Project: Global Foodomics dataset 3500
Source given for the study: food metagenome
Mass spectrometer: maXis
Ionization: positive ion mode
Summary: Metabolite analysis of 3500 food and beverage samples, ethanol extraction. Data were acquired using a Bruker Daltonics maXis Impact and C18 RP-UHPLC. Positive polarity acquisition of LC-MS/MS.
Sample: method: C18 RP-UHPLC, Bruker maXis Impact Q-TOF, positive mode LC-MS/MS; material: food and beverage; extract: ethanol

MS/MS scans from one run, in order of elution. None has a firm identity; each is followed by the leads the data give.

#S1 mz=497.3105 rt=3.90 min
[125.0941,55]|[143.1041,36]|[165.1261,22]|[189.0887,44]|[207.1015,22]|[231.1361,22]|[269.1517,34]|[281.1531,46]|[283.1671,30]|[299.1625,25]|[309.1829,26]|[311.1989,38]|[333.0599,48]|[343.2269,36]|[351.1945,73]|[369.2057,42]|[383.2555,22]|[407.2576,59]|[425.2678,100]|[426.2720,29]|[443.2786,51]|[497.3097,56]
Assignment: Losses from the precursor: 3 H2O to 443.2786. Ion C27H45O8+, likely [M+H]+ of C27H44O8; structure open. Likely class: Steroids and steroid derivatives.
Possible structures for C27H44O8 [M+H]+ (probability): Turkesterone, CC(C)(O)CCC(O)C(C)(O)C1CCC2(O)C3=CC(=O)C4CC(O)C(O)CC4(C)C3C(O)CC12C (0.10); CC(C)(O)CCC(O)C(C)(O)C1CCC2(O)C3=CC(=O)C4(O)CC(O)C(O)CC4(C)C3CCC12C (0.06); none of these (0.84)

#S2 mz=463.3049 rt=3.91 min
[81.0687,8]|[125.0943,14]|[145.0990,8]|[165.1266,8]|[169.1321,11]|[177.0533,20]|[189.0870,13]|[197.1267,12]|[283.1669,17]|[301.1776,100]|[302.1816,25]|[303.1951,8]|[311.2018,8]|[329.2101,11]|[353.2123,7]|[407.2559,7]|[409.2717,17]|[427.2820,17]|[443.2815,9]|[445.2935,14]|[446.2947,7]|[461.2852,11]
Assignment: Losses from the precursor: H2O to 445.2935, 2 H2O to 427.2820, 3 H2O to 409.2717. Assigned ions: 409.2717 C27H37O3+, 301.1776 C19H25O3+, 177.0533 C10H9O3+. Likely Ecdysterone, CC(C)(O)CCC(O)C(C)(O)C1CCC2(O)C3=CC(=O)C4CC(O)C(O)CC4(C)C3CCC12C or a close isomer (C27H44O7, [M+H-H2O]+). Likely class: Steroids and steroid derivatives.
Possible structures (probability): Ecdysterone, CC(C)(O)CCC(O)C(C)(O)C1CCC2(O)C3=CC(=O)C4CC(O)C(O)CC4(C)C3CCC12C as [M+H-H2O]+ (0.36); CC(C)(O)CCC(O)C(C)(O)C1CCC2C3=CC(=O)C4CC(O)C(O)CC4(C)C3=CCC21C as [M+H]+ (0.14); C=C(C)CCC(O)C(C)(O)C1CCC2(O)C3=CC(=O)C4CC(O)C(O)CC4(C)C3CCC12C as [M+H]+ (0.08); CC(C)(O)CCC(O)C(C)(O)C1CCC2(O)C3=CC(=O)C4CC=C(O)CC4(C)C3CCC12C as [M+H]+ (0.07); shidasterone, CC1(C)CCC(C(C)(O)C2CCC3(O)C4=CC(=O)C5CC(O)C(O)CC5(C)C4CCC23C)O1 as [M+H]+ (0.04); none of these (0.31)

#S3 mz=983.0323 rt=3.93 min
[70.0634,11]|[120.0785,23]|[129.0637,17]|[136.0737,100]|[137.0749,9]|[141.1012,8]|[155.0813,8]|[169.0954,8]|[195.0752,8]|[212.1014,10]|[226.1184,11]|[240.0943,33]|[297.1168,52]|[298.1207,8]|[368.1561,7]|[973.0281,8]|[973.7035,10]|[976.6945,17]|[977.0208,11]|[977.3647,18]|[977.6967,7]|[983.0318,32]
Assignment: Fragments with one fitting formula: 70.0634 C4H8N+.
